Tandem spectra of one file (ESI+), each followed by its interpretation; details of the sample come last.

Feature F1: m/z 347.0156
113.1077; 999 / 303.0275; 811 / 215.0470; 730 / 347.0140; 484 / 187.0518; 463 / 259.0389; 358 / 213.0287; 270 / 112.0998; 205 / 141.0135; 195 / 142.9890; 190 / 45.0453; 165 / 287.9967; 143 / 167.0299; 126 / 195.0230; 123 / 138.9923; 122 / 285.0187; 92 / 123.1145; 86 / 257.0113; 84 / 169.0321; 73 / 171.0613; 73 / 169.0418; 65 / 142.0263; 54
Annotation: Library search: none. No formula scored well. Neutral losses: CO2 to 303.0275. Fragments with one fitting formula: 113.1077 C6H13N2+. Observed at 73.2 min.

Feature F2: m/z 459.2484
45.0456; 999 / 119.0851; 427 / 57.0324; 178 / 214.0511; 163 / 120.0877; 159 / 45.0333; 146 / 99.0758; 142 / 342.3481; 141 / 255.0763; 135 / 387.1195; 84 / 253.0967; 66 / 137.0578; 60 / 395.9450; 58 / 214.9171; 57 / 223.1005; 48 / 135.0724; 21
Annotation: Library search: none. No formula scored well. Fragments with one fitting formula: 119.0851 C9H11+, 57.0324 C3H5O+, 45.0333 C2H5O+. Observed at 73.7 min.

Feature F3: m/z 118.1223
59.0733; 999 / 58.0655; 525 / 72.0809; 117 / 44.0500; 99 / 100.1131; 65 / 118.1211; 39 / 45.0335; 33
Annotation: [M+H]+ of C6H15NO, probably N,N-Diethylethanolamine, CCN(CC)CCO. Class: Organonitrogen compounds. Observed at 72.9 min.
Chance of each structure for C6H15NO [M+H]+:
  0.80 N,N-Diethylethanolamine, CCN(CC)CCO
  0.20 other
Annotated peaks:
  44.0500: C2H6N+ (C4H10O lost)
  58.0655: C3H8N+ (C3H8O lost)
  72.0809: C4H10N+ (C2H6O lost)
  118.1211: C6H16NO+ precursor

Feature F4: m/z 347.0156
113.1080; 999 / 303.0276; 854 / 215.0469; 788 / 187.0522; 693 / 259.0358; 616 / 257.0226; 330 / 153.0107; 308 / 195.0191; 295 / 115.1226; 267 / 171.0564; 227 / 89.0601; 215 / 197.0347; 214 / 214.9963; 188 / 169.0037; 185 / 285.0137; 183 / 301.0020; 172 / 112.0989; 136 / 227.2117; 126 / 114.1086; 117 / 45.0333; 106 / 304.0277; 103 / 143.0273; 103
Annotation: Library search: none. No formula scored well. Neutral losses: CO2 to 303.0276. Fragments with one fitting formula: 115.1226 C6H15N2+, 113.1080 C6H13N2+, 89.0601 C4H9O2+, 45.0333 C2H5O+. Commonly read as 89.0601 (polyethylene glycol unit), though other structures fit. Observed at 72.7 min.

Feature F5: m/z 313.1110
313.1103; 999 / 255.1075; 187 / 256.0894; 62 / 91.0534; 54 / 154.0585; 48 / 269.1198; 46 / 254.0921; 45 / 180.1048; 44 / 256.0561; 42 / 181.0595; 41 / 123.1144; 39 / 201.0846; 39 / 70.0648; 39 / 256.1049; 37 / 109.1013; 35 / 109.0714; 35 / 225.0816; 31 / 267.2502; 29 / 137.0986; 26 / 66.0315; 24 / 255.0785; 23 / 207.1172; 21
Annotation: Ion formula probably C10H18N4NaO6+. Class: Carboxylic acids and derivatives. Observed at 72.5 min.
Chance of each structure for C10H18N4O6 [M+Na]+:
  0.19 NC(=O)CN(CCN(CC(N)=O)CC(=O)O)CC(=O)O
  0.81 other
Annotated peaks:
  66.0315: C2H5NNa+
  70.0648: C4H8N+
  91.0534: C7H7+
  109.1013: C8H13+
  154.0585: C4H9N3NaO2+
  181.0595: C8H9N2O3+
  201.0846: C6H14N2NaO4+
  225.0816: C5H13N4O6+ (C5H5Na lost)
  256.0894: C8H15N3NaO5+ (C2H3NO lost)
  313.1103: C10H18N4NaO6+ precursor

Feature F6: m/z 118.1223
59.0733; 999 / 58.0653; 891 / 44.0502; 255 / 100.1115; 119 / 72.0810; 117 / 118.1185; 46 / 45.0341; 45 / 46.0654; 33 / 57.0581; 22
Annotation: [M+H]+ of C6H15NO, probably N,N-Diethylethanolamine, CCN(CC)CCO. Class: Organonitrogen compounds. Observed at 73.4 min.
Chance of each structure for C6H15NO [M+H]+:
  0.80 N,N-Diethylethanolamine, CCN(CC)CCO
  0.20 other
Annotated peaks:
  44.0502: C2H6N+ (C4H10O lost)
  45.0341: C2H5O+ (C4H11N lost)
  58.0653: C3H8N+ (C3H8O lost)
  72.0810: C4H10N+ (C2H6O lost)
  100.1115: C6H14N+ (H2O lost)

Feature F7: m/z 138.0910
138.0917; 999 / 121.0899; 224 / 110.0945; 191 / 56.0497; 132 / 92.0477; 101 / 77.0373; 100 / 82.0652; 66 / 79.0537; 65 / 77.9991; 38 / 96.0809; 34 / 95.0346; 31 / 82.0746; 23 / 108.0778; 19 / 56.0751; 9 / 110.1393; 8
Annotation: Likely formula C8H11NO ([M+H]+, ion C8H12NO+). Observed at 72.5 min.

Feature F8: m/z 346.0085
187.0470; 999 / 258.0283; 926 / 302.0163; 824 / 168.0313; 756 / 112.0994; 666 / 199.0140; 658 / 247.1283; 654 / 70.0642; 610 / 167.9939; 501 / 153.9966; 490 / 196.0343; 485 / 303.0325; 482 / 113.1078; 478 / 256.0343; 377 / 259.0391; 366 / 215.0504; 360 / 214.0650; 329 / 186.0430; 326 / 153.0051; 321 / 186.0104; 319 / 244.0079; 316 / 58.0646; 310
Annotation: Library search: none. No formula scored well. Fragments with one fitting formula: 113.1078 C6H13N2+, 70.0642 C4H8N+, 58.0646 C3H8N+. Commonly read as 70.0642 (proline immonium), though other structures fit. Observed at 72.7 min.

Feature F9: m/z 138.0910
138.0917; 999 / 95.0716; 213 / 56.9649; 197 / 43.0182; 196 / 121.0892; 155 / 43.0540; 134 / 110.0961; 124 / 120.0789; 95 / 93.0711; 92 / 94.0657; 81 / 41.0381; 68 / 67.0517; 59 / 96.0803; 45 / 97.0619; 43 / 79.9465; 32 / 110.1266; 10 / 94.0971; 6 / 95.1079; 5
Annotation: Likely formula C8H11NO ([M+H]+, ion C8H12NO+). Observed at 74.1 min.
Annotated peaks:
  41.0381: C3H5+ (C5H7NO lost)
  43.0182: C2H3O+ (C6H9N lost)
  43.0540: C3H7+ (C5H5NO lost)
  94.0657: C6H8N+ (C2H4O lost)
  96.0803: C6H10N+ (C2H2O lost)
  110.0961: C7H12N+ (CO lost)
  121.0892: C8H11N+•
  138.0917: C8H12NO+ precursor

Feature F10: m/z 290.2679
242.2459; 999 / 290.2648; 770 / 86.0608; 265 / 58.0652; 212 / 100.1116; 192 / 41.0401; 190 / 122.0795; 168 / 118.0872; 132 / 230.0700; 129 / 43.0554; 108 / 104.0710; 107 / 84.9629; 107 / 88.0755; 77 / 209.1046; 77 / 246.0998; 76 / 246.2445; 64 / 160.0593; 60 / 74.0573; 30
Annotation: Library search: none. Tentative formulas, best first: C16H36NO3+ (46% of fragment height). If C16H36NO3+: fragment formulas: 242.2459 C15H32NO+, 104.0710 C4H10NO2+, 100.1116 C6H14N+, 88.0755 C4H10NO+, 86.0608 C4H8NO+, 58.0652 C3H8N+. Observed at 73.8 min.

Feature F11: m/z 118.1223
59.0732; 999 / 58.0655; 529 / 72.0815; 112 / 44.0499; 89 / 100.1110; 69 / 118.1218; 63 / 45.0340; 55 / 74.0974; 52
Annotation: [M+H]+ of C6H15NO, probably N,N-Diethylethanolamine, CCN(CC)CCO. Class: Organonitrogen compounds. Observed at 74.0 min.
Chance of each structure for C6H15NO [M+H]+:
  0.80 N,N-Diethylethanolamine, CCN(CC)CCO
  0.20 other
Annotated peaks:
  44.0499: C2H6N+ (C4H10O lost)
  45.0340: C2H5O+ (C4H11N lost)
  58.0655: C3H8N+ (C3H8O lost)
  72.0815: C4H10N+ (C2H6O lost)
  100.1110: C6H14N+ (H2O lost)
  118.1218: C6H16NO+ precursor

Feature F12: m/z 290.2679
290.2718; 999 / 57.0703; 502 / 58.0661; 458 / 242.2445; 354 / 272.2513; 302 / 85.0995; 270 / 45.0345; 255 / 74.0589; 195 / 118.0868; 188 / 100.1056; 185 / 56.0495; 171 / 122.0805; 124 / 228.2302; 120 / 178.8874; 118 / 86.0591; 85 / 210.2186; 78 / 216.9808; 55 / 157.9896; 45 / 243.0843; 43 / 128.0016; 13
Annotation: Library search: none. No formula scored well. Fragments with one fitting formula: 122.0805 C4H12NO3+, 118.0868 C5H12NO2+, 86.0591 C4H8NO+, 74.0589 C3H8NO+, 57.0703 C4H9+, 56.0495 C3H6N+. Observed at 73.1 min.

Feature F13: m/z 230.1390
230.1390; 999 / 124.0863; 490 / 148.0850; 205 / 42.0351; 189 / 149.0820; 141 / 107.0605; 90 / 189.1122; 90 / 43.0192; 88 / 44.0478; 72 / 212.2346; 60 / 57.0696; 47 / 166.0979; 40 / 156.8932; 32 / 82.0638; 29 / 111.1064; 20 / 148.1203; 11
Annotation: Ion formula probably C12H16N5+. The call may need more than this one scan. Observed at 73.1 min.
Annotated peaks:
  57.0696: C4H9+
  107.0605: C6H7N2+
  124.0863: C6H10N3+
  149.0820: C7H9N4+ (C5H7N lost)
  189.1122: C10H13N4+ (C2H3N lost)
  230.1390: C12H16N5+ precursor

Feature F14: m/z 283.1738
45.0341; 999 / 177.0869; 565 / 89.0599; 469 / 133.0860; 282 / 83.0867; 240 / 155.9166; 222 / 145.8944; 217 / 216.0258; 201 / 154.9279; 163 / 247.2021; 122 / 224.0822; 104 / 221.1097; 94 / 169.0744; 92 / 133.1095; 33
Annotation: Ion formula probably C12H27O7+. The call may need more than this one scan. Observed at 73.1 min.

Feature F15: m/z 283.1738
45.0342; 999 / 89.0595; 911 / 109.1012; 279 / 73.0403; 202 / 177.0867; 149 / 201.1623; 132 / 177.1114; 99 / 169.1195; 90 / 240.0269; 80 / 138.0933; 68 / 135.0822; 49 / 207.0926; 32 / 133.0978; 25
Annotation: Ion formula probably C12H27O7+. The call may need more than this one scan. Observed at 73.8 min.
Chance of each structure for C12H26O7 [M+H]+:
  0.55 Hexaethylene glycol, OCCOCCOCCOCCOCCOCCO
  0.45 other
Annotated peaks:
  45.0342: C2H5O+
  89.0595: C4H9O2+
  109.1012: C8H13+
  177.1114: C8H17O4+

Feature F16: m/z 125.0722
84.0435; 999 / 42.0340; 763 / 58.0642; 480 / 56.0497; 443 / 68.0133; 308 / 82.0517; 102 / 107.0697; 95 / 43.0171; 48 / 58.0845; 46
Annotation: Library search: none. No formula scored well. Fragments with one fitting formula: 68.0133 C3H2NO+, 56.0497 C3H6N+, 42.0340 C2H4N+. Observed at 72.7 min.

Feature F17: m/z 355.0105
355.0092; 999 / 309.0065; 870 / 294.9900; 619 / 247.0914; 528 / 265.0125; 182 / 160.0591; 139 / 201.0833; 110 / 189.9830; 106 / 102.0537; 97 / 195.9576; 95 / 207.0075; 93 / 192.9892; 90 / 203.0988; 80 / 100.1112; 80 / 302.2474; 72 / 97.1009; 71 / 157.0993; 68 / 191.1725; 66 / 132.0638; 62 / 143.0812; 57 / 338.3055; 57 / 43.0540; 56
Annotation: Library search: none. No formula scored well. Neutral losses: CH2O2 to 309.0065, C2H4O2 to 294.9900. Fragments with one fitting formula: 143.0812 C6H11N2O2+, 100.1112 C6H14N+, 97.1009 C7H13+, 43.0540 C3H7+. Observed at 73.5 min.

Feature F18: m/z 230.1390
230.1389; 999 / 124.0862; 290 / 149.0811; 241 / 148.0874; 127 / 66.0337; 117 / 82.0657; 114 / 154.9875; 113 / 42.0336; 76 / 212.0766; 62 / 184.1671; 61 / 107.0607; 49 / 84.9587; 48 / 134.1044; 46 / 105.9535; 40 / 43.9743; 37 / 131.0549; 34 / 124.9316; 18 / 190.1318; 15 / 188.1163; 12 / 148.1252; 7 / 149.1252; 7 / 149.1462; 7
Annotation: Ion formula probably C12H16N5+. Observed at 72.6 min.
Annotated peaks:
  42.0336: C2H4N+
  66.0337: C4H4N+
  82.0657: C5H8N+
  107.0607: C6H7N2+
  124.0862: C6H10N3+
  148.0874: C8H10N3+ (C4H6N2 lost)
  149.0811: C7H9N4+ (C5H7N lost)
  230.1389: C12H16N5+ precursor

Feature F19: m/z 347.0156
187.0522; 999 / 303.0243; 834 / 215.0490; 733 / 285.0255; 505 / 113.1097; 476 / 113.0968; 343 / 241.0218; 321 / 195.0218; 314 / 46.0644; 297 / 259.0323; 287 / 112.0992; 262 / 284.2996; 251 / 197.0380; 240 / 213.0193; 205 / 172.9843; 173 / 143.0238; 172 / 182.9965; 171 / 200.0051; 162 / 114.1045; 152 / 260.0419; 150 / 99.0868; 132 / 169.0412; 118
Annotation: Ion formula probably C12H7ClF3N4O3+. Observed at 73.8 min.

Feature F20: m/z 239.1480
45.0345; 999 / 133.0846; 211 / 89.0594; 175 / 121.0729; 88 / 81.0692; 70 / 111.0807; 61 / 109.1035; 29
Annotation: Ion formula probably C10H23O6+. The call may need more than this one scan. Observed at 72.5 min.

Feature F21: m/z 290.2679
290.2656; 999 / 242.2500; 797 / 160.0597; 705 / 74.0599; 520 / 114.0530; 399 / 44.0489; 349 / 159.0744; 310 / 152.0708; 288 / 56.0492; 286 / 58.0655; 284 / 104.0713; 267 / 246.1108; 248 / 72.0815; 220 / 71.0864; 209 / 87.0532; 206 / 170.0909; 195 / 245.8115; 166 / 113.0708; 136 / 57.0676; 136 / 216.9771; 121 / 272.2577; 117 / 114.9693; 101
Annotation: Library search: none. No formula scored well. Neutral losses: H2O to 272.2577. Fragments with one fitting formula: 104.0713 C4H10NO2+, 74.0599 C3H8NO+, 72.0815 C4H10N+, 58.0655 C3H8N+, 56.0492 C3H6N+, 44.0489 C2H6N+. Observed at 72.5 min.

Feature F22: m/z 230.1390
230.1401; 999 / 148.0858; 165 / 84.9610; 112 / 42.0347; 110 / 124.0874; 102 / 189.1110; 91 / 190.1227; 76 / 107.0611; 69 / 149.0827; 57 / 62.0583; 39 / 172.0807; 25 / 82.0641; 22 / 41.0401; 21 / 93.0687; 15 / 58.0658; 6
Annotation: Ion formula probably C12H16N5+. Observed at 73.6 min.
Annotated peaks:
  42.0347: C2H4N+
  82.0641: C5H8N+
  93.0687: C7H9+
  107.0611: C6H7N2+
  124.0874: C6H10N3+
  148.0858: C8H10N3+ (C4H6N2 lost)
  149.0827: C7H9N4+ (C5H7N lost)
  230.1401: C12H16N5+ precursor

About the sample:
Sample origin: Homo sapiens
Acquired on: 6545 Q-TOF LC/MS
Dataset: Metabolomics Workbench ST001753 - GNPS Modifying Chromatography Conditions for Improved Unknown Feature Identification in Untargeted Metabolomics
